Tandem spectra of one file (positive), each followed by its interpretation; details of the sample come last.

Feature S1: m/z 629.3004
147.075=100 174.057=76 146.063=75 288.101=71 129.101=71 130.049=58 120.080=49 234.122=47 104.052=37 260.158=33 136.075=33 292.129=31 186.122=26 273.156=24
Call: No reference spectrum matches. Formula: undetermined. Small ions: 147.075 C5H11N2O3+, 136.075 C8H10NO+, 130.049 C5H8NO3+, 120.080 C8H10N+. Commonly read as 136.075 (tyrosine immonium), 120.080 (phenylalanine immonium), though other structures fit. RT 3.6 min.

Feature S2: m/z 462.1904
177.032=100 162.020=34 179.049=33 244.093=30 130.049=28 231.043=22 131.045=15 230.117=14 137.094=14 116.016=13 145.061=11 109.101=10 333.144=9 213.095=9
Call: Ion C19H32N3O8S+, likely [M+H]+ of C19H31N3O8S; structure open. This scan alone may not settle the call. (p = 0.80). RT 3.7 min.
Structure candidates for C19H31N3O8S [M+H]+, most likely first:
- CCCCCC1OC(=O)CC1SCC(NC(=O)CCC(N)C(=O)O)C(=O)NCC(=O)O (in silico), p=0.12
- other, p=0.88
Annotated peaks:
- 333.144 C17H21N2O5+
- 244.093 C11H16O6+•
- 179.049 C13H7O+
- 145.061 C5H9N2O3+
- 137.094 C9H13O+
- 131.045 C4H7N2O3+
- 130.049 C5H8NO3+
- 116.016 C4H6NOS+
- 109.101 C8H13+

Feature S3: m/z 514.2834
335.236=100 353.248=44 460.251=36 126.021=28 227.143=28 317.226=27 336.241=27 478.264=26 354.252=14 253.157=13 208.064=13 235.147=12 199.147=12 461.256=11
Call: [M+H]+ of C26H43NO7S, probably 7-oxo-taurodeoxycholate, CC(CCC(=O)NCCS(=O)(=O)O)C1CCC2C3C(=O)CC4CC(O)CCC4(C)C3CC(O)C12C. Class: Steroids and steroid derivatives. (p = 0.70). RT 4.1 min.
Structure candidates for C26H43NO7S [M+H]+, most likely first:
- 7-oxo-taurodeoxycholate, CC(CCC(=O)NCCS(=O)(=O)O)C1CCC2C3C(=O)CC4CC(O)CCC4(C)C3CC(O)C12C, p=0.70
- other, p=0.30
Annotated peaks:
- 353.248 C21H37O2S+
- 335.236 C24H31O+
- 317.226 C24H29+
- 253.157 C18H21O+
- 235.147 C18H19+
- 227.143 C16H19O+
- 199.147 C15H19+
- 126.021 C2H8NO3S+

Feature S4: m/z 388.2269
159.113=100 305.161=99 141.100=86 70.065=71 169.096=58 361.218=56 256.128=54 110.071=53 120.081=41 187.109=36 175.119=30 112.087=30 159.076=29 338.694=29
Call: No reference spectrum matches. Formula: undetermined. Small ions: 169.096 C8H13N2O2+, 159.076 C6H11N2O3+, 120.081 C8H10N+, 70.065 C4H8N+. Commonly read as 120.081 (phenylalanine immonium), 70.065 (proline immonium), though other structures fit. RT 3.1 min.

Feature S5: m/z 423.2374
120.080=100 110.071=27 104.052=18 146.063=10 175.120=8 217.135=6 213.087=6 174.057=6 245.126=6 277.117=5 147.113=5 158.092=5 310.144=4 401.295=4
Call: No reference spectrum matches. Formula: undetermined. Small ions: 120.080 C8H10N+, 110.071 C5H8N3+. Commonly read as 120.080 (phenylalanine immonium), 110.071 (histidine immonium), though other structures fit. RT 3.4 min.

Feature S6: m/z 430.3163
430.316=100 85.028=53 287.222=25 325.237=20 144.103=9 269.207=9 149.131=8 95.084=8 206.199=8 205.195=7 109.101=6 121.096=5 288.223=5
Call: Probably CAR 16:1;O2, C23H43NO6, as [M+H]+. This scan alone may not settle the call. (p = 0.77). RT 5.2 min.
Annotated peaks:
- 430.316 C23H44NO6+ (precursor)
- 325.237 C22H31NO+•
- 205.195 C15H25+
- 149.131 C11H17+
- 109.101 C8H13+
- 95.084 C7H11+
- 85.028 C4H5O2+

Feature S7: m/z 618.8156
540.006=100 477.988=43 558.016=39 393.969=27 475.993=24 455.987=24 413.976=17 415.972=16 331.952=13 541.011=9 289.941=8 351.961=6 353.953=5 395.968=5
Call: Reads as inorganic or metal-containing ion. (p = 0.80). RT 3.4 min.

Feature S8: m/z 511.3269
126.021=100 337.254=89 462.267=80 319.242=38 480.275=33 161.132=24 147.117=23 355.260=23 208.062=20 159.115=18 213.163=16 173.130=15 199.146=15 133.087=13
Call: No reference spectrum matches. Formula: undetermined. Small ions: 161.132 C12H17+. RT 4.0 min.

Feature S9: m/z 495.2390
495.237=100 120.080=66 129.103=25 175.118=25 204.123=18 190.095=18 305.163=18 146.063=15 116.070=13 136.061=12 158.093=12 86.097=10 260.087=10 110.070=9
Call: Ion C22H35N6O5S+, likely [M+H]+ of C22H34N6O5S; structure open. (p = 0.76). RT 3.2 min.
Structure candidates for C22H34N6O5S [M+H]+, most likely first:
- CSCCC(NC(C)=O)C(=O)NC(Cc1ccccc1)C(=O)NC(CCCNC(=N)N)C(=O)O (in silico), p=0.12
- other, p=0.88
Annotated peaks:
- 495.237 C22H35N6O5S+ (precursor)
- 204.123 C10H14N5+
- 190.095 C8H10N6+•
- 175.118 C6H15N4O2+
- 146.063 C6H12NOS+
- 136.061 C5H6N5+
- 129.103 C6H13N2O+
- 120.080 C8H10N+
- 116.070 C5H10NO2+
- 110.070 C5H8N3+

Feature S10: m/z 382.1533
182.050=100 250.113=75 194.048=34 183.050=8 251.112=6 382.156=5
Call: [M+H]+ of C16H23N5O4S, probably CSc1nc(NCC=C(C)C)c2ncn(C3OC(CO)C(O)C3O)c2n1. (p = 0.77). RT 4.5 min.
Structure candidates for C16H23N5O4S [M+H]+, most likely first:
- CSc1nc(NCC=C(C)C)c2ncn(C3OC(CO)C(O)C3O)c2n1, p=0.77
- other, p=0.23
Annotated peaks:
- 382.156 C16H24N5O4S+ (precursor)
- 251.112 C11H15N4O3+
- 194.048 C7H8N5S+
- 183.050 C6H7N4O3+
- 182.050 C8H10N2OS+•

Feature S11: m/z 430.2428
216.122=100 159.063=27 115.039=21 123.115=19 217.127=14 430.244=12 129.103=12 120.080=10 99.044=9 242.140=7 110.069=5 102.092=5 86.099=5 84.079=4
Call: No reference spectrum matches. Formula: undetermined. Small ions: 120.080 C8H10N+, 115.039 C5H7O3+, 99.044 C5H7O2+. RT 3.4 min.

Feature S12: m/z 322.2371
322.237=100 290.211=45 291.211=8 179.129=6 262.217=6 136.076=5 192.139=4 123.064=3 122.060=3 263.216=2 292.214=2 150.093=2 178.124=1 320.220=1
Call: Tentatively methyl 12-(5-hydroxy-6-methyl-2-pyridinyl)dodecanoate, COC(=O)CCCCCCCCCCCc1ccc(O)c(C)n1 or a related isomer (C19H31NO3, [M+H]+). (p = 0.50). RT 4.8 min.
Structure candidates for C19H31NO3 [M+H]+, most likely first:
- methyl 12-(5-hydroxy-6-methyl-2-pyridinyl)dodecanoate, COC(=O)CCCCCCCCCCCc1ccc(O)c(C)n1, p=0.27
- other, p=0.73
Annotated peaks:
- 322.237 C19H32NO3+ (precursor)
- 290.211 C18H28NO2+ (loss of CH4O)
- 179.129 C11H17NO+•
- 136.076 C8H10NO+
- 122.060 C7H8NO+

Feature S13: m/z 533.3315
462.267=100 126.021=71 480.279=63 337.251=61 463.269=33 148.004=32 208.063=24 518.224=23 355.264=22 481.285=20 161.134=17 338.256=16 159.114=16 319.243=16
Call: Tentative composition C27H49O10+. This spectrum alone may not be enough to confirm it. Some main peaks are unassigned, so the spectrum may be mixed. RT 4.0 min.

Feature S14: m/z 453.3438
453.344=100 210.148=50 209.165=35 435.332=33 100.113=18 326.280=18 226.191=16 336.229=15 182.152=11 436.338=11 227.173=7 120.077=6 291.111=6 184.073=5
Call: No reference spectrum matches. Formula: undetermined. Mass differences fit H2O to 435.332. RT 3.3 min.

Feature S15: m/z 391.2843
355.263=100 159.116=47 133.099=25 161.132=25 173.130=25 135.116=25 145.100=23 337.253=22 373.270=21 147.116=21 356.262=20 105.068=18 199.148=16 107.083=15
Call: The ion is C24H39O4+. This scan alone may not settle the call. RT 4.9 min.

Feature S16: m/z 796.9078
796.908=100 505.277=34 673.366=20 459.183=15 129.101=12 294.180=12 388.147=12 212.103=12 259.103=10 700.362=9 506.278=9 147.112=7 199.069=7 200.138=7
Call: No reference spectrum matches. Formula: undetermined. Small ions: 147.112 C6H15N2O2+, 129.101 C6H13N2O+. RT 3.2 min.

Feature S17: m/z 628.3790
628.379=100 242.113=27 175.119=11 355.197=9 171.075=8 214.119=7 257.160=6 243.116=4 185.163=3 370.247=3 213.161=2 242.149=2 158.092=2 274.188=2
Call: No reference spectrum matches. Formula: undetermined. Small ions: 171.075 C7H11N2O3+, 158.092 C6H12N3O2+. RT 3.0 min.

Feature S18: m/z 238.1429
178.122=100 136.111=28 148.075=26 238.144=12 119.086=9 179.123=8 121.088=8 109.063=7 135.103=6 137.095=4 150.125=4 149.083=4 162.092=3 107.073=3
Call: Ion C13H20NO3+, likely [M+H]+ of C13H19NO3; structure open. (p = 0.88). RT 5.0 min.
Annotated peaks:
- 238.144 C13H20NO3+ (precursor)
- 178.122 C11H16NO+ (loss of C2H4O2)
- 148.075 C9H10NO+ (loss of C4H10O2)
- 137.095 C9H13O+
- 136.111 C9H14N+

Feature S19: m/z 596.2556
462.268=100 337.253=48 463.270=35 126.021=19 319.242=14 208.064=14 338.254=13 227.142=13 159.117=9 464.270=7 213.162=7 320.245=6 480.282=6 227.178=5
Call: Tentatively 3-Sulfocholyltaurine, CC(CCC(=O)NCCS(=O)(=O)O)C1CCC2C3C(O)CC4CC(OS(=O)(=O)O)CCC4(C)C3CC(O)C12C or a related isomer (C26H45NO10S2, [M+H]+). Class: Steroids and steroid derivatives. (p = 0.52). RT 3.9 min.
Structure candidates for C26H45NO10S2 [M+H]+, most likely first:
- 3-Sulfocholyltaurine, CC(CCC(=O)NCCS(=O)(=O)O)C1CCC2C3C(O)CC4CC(OS(=O)(=O)O)CCC4(C)C3CC(O)C12C, p=0.40
- CC(CCC(=O)NCCS(=O)(=O)O)C1CCC2C3C(OS(=O)(=O)O)CC4CC(O)CCC4(C)C3CC(O)C12C, p=0.13
- CC(CCC(=O)NCCS(=O)(=O)O)C1CCC2C3C(OS(=O)(=O)O)C(O)C4CC(O)CCC4(C)C3CCC12C, p=0.06
- other, p=0.41
Annotated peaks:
- 319.242 C21H35S+
- 227.178 C17H23+
- 227.142 C16H19O+
- 213.162 C16H21+
- 208.064 C7H14NO4S+
- 159.117 C12H15+
- 126.021 C2H8NO3S+

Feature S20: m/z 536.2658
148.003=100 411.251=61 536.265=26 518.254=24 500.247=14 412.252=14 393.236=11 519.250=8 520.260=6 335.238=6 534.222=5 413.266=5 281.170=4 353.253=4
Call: Tentatively CC(CCC(=O)NCCS(=O)(=O)O)C1CCC2C3C(O)CC4CC(O)CCC4(C)C3CC(=O)C12C or a related isomer (C26H43NO7S, [M+Na]+). Class: Steroids and steroid derivatives. (p = 0.62). RT 4.1 min.
Annotated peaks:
- 536.265 C26H43NNaO7S+ (precursor)
- 411.251 C21H40NaO4S+
- 335.238 C21H35OS+
- 281.170 C14H26NaO4+

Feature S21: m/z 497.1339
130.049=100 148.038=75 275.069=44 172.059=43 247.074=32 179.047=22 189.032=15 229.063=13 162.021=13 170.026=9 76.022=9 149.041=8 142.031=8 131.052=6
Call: Ion C20H25N4O9S+, likely [M+H]+ of C20H24N4O9S; structure open. Class: Carboxylic acids and derivatives. (p = 0.81). RT 2.9 min.
Structure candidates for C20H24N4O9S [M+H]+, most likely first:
- CC(=O)NC(CCC(=O)NC(CSC(=O)c1ccccc1NC=O)C(=O)NCC(=O)O)C(=O)O (in silico), p=0.10
- other, p=0.90
Annotated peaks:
- 275.069 C18H11O3+
- 172.059 C7H10NO4+
- 170.026 C7H8NO2S+
- 162.021 C5H8NO3S+
- 148.038 C8H6NO2+
- 142.031 C6H8NOS+
- 130.049 C5H8NO3+
- 76.022 C2H6NS+

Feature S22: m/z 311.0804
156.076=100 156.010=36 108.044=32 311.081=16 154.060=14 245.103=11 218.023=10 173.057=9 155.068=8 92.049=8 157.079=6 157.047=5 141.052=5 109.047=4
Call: [M+H]+ of C12H14N4O4S, probably Sulfadimethoxine, COc1cc(NS(=O)(=O)c2ccc(N)cc2)nc(OC)n1. Class: Benzene and substituted derivatives. (p = 0.79). RT 3.9 min.
Structure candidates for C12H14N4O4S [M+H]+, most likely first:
- Sulfadimethoxine, COc1cc(NS(=O)(=O)c2ccc(N)cc2)nc(OC)n1, p=0.79
- sulphamoprine, COc1cc(OC)nc(NS(=O)(=O)c2ccc(N)cc2)n1, p=0.09
- Sulfadoxine, COc1ncnc(NS(=O)(=O)c2ccc(N)cc2)c1OC, p=0.05
- other, p=0.07
Annotated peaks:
- 311.081 C12H15N4O4S+ (precursor)
- 245.103 C12H13N4O2+ (loss of H2O2S)
- 156.076 C6H10N3O2+ from *Nc1cc(OC)nc(OC)n1
- 156.010 C6H6NO2S+ from *S(=O)(=O)c1ccc(N)cc1
- 154.060 C6H8N3O2+ from *Nc1cc(OC)nc(OC)n1
- 108.044 C6H6NO+
- 92.049 C6H6N+ from *c1ccc(N)cc1

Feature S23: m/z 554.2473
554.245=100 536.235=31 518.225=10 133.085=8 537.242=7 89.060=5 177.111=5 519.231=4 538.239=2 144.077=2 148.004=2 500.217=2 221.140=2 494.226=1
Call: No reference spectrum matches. Ranked ion formulas (unconfirmed): C27H37N3NaO8+ (score 0.56, explains 65%). The first would be C27H37N3O8 as [M+Na]+. Assuming C27H37N3NaO8+: fragments: 536.235 C27H35N3NaO7+, 494.226 C27H32N3O6+, 144.077 C8H11NNa+. Mass differences fit H2O to 536.235, 2 H2O to 518.225. RT 4.0 min.

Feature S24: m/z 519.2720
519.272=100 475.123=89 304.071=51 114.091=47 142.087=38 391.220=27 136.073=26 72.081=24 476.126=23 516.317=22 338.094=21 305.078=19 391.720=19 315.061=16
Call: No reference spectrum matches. Formula: undetermined. Small ions: 114.091 C6H12NO+. RT 2.9 min.

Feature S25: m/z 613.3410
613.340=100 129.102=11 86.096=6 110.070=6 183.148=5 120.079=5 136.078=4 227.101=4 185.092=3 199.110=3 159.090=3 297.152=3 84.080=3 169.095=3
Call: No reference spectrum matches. Formula: undetermined. Small ions: 129.102 C6H13N2O+, 86.096 C5H12N+, 84.080 C5H10N+. Commonly read as 86.096 (leucine or isoleucine immonium), 84.080 (lysine or pipecolate immonium), though other structures fit. RT 3.4 min.

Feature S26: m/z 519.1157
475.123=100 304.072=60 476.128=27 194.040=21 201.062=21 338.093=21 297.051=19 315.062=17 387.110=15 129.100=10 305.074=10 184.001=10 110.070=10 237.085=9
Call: Ion C20H24N4NaO9S+, likely [M+Na]+ of C20H24N4O9S; structure open. Class: Carboxylic acids and derivatives. This ion alone may not settle the call. (p = 0.75). RT 3.0 min.
Annotated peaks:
- 475.123 C19H24N4NaO7S+ (loss of CO2)
- 315.062 C12H15N2O6S+
- 304.072 C12H15N3NaO3S+
- 237.085 C11H13N2O4+
- 201.062 C9H10N2NaO2+
- 194.040 C4H8N3O6+

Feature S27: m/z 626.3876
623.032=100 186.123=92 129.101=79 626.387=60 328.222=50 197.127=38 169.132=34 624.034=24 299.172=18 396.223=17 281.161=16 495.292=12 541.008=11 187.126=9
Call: Ion C29H52N7O8+, likely [M+H]+ of C29H51N7O8; structure open. (p = 0.90). RT 3.1 min.
Annotated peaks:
- 626.387 C29H52N7O8+ (precursor)
- 197.127 C10H17N2O2+
- 186.123 C8H16N3O2+
- 169.132 C9H17N2O+
- 129.101 C6H13N2O+

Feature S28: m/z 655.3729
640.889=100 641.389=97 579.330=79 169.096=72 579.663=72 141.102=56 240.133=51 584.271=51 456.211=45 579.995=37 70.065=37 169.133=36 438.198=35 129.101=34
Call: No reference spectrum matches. Formula: undetermined. Small ions: 169.133 C9H17N2O+, 169.096 C8H13N2O2+, 141.102 C7H13N2O+, 129.101 C6H13N2O+, 70.065 C4H8N+. Commonly read as 70.065 (proline immonium), though other structures fit. RT 3.8 min.

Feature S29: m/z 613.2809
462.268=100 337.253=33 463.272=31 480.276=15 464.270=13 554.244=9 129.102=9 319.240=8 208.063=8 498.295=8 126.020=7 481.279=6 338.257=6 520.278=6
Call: Tentatively 3-Sulfocholyltaurine, CC(CCC(=O)NCCS(=O)(=O)O)C1CCC2C3C(O)CC4CC(OS(=O)(=O)O)CCC4(C)C3CC(O)C12C or a related isomer (C26H45NO10S2, [M+NH4]+). Class: Steroids and steroid derivatives. (p = 0.52). RT 3.9 min.
Structure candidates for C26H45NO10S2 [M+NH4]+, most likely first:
- 3-Sulfocholyltaurine, CC(CCC(=O)NCCS(=O)(=O)O)C1CCC2C3C(O)CC4CC(OS(=O)(=O)O)CCC4(C)C3CC(O)C12C, p=0.13
- CC(CCC(=O)NCCS(=O)(=O)O)C1CCC2C3C(OS(=O)(=O)O)CC4CC(O)CCC4(C)C3CC(O)C12C, p=0.08
- other, p=0.79
Annotated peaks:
- 554.244 C24H44NO9S2+ (loss of C2H5NO)
- 480.276 C22H42NO10+
- 337.253 C21H37OS+
- 208.063 C7H14NO4S+
- 129.102 C6H13N2O+

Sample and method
Source: Mus musculus
Acquired on: impact
Run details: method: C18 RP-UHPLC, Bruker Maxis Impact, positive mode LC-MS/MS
